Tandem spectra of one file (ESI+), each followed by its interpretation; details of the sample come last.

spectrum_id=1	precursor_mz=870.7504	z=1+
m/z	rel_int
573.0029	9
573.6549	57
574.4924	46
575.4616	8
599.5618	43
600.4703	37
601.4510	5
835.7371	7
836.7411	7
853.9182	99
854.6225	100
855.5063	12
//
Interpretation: Best ion formula, uncertain: C55H100NO6+. Much of the strong signal is not assigned to this ion. Retention time: 1594 s.

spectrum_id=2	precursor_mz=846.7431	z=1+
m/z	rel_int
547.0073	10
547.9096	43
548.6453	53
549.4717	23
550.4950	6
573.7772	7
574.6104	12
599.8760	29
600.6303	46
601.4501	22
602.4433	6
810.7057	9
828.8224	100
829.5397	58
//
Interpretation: Best ion formula, uncertain: C53H98NO6+. The selected precursor is its M+2 isotope peak. Retention time: 1594 s.

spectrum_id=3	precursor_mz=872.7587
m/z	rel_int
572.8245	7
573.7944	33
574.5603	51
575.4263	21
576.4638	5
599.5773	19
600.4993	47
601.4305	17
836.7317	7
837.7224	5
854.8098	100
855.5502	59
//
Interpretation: Best ion formula, uncertain: C55H100NO6+. The selected precursor is its M+2 isotope peak. Retention time: 1596 s.

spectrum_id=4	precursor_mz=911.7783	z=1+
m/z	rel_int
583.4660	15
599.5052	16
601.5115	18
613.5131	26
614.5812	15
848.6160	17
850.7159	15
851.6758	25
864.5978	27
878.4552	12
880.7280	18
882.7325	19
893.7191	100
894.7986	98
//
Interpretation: Best ion formula, uncertain: C57H103N2O6+. Another ion of the same compound would help confirm this. Retention time: 1599 s.

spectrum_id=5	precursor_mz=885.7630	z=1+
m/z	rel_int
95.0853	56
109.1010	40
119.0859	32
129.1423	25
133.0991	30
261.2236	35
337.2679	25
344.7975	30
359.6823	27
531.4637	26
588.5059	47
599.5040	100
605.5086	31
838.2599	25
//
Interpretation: Best ion formula, uncertain: C55H101N2O6+. Another ion of the same compound would help confirm this. (p = 0.85). Retention time: 1599 s.
Peak formulas, by exact mass: m/z 599.5040 C39H67O4+; m/z 337.2679 C16H37N2O5+; m/z 119.0859 C9H11+; m/z 109.1010 C8H13+; m/z 95.0853 C7H11+

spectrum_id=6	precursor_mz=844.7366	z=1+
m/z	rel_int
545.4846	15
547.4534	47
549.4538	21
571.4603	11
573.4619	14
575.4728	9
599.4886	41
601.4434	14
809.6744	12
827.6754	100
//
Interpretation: The ion is C53H98NO6+. A better scan would help confirm this. Much of the strong signal is not assigned to this ion. Retention time: 1600 s.

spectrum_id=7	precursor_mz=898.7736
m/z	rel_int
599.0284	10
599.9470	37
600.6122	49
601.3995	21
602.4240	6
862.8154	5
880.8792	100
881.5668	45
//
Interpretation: Best ion formula, uncertain: C57H102NO6+. The selected precursor is its M+2 isotope peak. Retention time: 1601 s.

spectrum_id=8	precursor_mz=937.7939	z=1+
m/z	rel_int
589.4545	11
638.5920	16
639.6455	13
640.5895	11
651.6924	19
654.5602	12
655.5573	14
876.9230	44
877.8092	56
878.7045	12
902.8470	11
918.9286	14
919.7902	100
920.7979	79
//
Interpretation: Best ion formula, uncertain: C59H105N2O6+. Another ion of the same compound would help confirm this. Retention time: 1601 s.

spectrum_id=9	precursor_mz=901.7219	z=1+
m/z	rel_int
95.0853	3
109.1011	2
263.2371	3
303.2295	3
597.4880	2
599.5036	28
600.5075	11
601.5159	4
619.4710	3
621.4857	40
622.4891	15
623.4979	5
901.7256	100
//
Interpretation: Best ion formula, uncertain: C57H98NaO6+. Retention time: 1601 s.
Peak formulas, by exact mass: m/z 901.7256 C57H98NaO6+ (precursor); m/z 623.4979 C39H68NaO4+; m/z 599.5036 C39H67O4+; m/z 597.4880 C39H65O4+; m/z 303.2295 C18H32NaO2+; m/z 263.2371 C18H31O+; m/z 109.1011 C8H13+; m/z 95.0853 C7H11+

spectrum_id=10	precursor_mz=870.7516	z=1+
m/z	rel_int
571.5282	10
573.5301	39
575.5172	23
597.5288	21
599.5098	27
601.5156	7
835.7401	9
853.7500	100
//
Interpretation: The ion is C55H100NO6+. Likely class: Glycerolipids. A better scan would help confirm this. (p = 0.97). Retention time: 1603 s.
Peak formulas, by exact mass: m/z 853.7500 C55H99NO5+•; m/z 571.5282 C35H71O5+

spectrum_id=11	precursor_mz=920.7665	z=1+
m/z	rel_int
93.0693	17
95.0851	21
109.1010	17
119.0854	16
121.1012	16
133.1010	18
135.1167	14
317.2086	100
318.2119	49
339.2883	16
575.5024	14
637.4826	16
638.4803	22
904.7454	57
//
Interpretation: The ion is C59H102NO6+. Likely class: Glycerolipids. (p = 0.98). Retention time: 1603 s.
Peak formulas, by exact mass: m/z 637.4826 C41H65O5+; m/z 575.5024 C37H67O4+; m/z 339.2883 C21H39O3+; m/z 135.1167 C10H15+; m/z 133.1010 C10H13+; m/z 121.1012 C9H13+; m/z 119.0854 C9H11+; m/z 109.1010 C8H13+; m/z 95.0851 C7H11+; m/z 93.0693 C7H9+

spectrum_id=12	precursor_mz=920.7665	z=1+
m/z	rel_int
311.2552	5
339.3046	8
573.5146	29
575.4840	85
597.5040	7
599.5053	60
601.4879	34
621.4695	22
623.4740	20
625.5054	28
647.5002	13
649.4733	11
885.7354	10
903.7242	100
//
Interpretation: Best ion formula, uncertain: C59H102NO6+. A better scan would help confirm this. Retention time: 1603 s.

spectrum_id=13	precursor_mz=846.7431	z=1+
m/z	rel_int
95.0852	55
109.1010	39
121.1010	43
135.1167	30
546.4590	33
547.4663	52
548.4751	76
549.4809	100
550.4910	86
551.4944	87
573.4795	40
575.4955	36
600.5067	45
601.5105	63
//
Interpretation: The ion is C53H98NO6+. The selected precursor is its M+2 isotope peak. Retention time: 1603 s.

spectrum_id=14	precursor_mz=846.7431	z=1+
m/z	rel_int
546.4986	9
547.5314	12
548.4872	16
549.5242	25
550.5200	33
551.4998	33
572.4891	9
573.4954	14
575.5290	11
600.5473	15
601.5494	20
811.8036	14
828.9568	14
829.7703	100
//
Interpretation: Best ion formula, uncertain: C53H98NO6+. The selected precursor is its M+2 isotope peak. Retention time: 1603 s.

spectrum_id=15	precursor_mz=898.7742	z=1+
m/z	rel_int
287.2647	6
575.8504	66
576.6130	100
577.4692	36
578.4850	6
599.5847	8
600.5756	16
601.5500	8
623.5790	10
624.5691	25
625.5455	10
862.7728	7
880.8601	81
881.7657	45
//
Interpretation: Best ion formula, uncertain: C57H102NO6+. The selected precursor is its M+2 isotope peak. Retention time: 1619 s.

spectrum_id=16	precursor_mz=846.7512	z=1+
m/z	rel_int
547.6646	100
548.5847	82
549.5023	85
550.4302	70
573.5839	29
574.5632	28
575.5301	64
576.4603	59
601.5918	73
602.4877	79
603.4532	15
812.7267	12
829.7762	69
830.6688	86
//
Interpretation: Best ion formula, uncertain: C53H100NO6+. A better scan would help confirm this. Retention time: 1620 s.

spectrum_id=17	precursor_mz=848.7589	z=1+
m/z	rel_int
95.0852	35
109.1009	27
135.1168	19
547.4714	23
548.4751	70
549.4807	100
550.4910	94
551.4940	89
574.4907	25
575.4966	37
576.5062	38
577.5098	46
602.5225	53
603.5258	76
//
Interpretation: The ion is C53H100NO6+. The selected precursor is its M+2 isotope peak. Retention time: 1621 s.

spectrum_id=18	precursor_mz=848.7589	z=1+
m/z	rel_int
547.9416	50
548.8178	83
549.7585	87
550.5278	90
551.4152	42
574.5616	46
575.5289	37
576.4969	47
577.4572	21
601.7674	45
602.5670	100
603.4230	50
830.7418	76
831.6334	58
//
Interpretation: Best ion formula, uncertain: C53H100NO6+. The selected precursor is its M+2 isotope peak. Retention time: 1621 s.

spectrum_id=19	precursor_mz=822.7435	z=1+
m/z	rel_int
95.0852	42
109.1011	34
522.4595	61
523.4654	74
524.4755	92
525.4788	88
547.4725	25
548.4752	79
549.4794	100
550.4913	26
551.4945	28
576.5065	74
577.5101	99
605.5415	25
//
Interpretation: The ion is C51H98NO6+. The selected precursor is its M+2 isotope peak. Retention time: 1622 s.

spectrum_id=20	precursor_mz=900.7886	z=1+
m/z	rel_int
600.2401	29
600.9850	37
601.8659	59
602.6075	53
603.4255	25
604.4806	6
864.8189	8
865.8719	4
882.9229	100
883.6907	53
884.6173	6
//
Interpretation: The ion is C57H104NO6+. The selected precursor is its M+2 isotope peak. Retention time: 1626 s.

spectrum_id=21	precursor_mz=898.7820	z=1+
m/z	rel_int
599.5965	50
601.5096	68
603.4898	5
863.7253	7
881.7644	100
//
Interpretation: The ion is C57H104NO6+. A better scan would help confirm this. Retention time: 1628 s.

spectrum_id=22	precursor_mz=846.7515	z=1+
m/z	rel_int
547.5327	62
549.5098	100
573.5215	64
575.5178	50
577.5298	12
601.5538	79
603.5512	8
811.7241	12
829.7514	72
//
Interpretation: Best ion formula, uncertain: C53H100NO6+. (p = 0.58). Retention time: 1628 s.
Peak formulas, by exact mass: m/z 829.7514 C53H99NO5+•; m/z 601.5538 C40H73O3+; m/z 573.5215 C38H69O3+

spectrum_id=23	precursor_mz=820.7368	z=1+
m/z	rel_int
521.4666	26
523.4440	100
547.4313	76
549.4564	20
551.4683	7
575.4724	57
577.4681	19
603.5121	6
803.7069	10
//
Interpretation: The ion is C51H98NO6+. A better scan would help confirm this. Much of the strong signal is not assigned to this ion. Retention time: 1629 s.

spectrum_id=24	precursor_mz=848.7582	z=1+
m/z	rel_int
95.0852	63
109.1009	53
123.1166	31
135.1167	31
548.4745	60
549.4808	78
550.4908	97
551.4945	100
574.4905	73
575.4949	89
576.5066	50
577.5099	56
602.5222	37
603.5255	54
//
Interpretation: Best ion formula, uncertain: C53H100NO6+. The selected precursor is its M+2 isotope peak. Retention time: 1630 s.

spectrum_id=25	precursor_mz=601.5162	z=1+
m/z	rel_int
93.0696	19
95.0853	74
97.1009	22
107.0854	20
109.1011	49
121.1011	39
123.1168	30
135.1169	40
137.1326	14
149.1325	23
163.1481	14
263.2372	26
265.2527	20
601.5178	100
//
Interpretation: C39H69O4+; most likely C39H70O5 as [M+H-H2O]+. No structure assigned. (p = 0.84). Retention time: 1631 s.
Peak formulas, by exact mass: m/z 601.5178 C39H69O4+ (precursor); m/z 265.2527 C18H33O+; m/z 263.2372 C18H31O+; m/z 163.1481 C12H19+; m/z 149.1325 C11H17+; m/z 137.1326 C10H17+; m/z 135.1169 C10H15+; m/z 123.1168 C9H15+; m/z 121.1011 C9H13+; m/z 109.1011 C8H13+; m/z 107.0854 C8H11+; m/z 97.1009 C7H13+; m/z 95.0853 C7H11+; m/z 93.0696 C7H9+

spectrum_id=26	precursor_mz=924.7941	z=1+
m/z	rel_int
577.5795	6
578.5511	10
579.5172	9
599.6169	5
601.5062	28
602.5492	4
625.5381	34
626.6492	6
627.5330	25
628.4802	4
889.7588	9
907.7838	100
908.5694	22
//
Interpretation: Best ion formula, uncertain: C59H106NO6+. A better scan would help confirm this. Retention time: 1633 s.

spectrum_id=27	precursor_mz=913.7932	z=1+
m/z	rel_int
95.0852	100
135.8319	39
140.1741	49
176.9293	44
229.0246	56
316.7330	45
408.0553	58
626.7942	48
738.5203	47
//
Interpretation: The ion is C57H105N2O6+. Another ion of the same compound would help confirm this. Retention time: 1635 s.

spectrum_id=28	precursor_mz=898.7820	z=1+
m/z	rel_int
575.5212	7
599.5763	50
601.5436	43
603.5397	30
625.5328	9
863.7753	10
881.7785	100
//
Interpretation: The ion is C57H104NO6+. Likely class: Glycerolipids. A better scan would help confirm this. (p = 0.96). Retention time: 1636 s.
Peak formulas, by exact mass: m/z 881.7785 C57H103NO5+•; m/z 863.7753 C57H101NO4+•; m/z 601.5436 C39H71NO3+•; m/z 599.5763 C41H75O2+

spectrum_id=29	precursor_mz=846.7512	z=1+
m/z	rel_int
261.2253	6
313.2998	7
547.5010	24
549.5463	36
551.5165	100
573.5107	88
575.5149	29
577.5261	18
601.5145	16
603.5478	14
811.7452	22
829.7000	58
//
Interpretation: The ion is C53H100NO6+. A better scan would help confirm this. Retention time: 1637 s.

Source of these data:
Sample origin: Homo sapiens
Sample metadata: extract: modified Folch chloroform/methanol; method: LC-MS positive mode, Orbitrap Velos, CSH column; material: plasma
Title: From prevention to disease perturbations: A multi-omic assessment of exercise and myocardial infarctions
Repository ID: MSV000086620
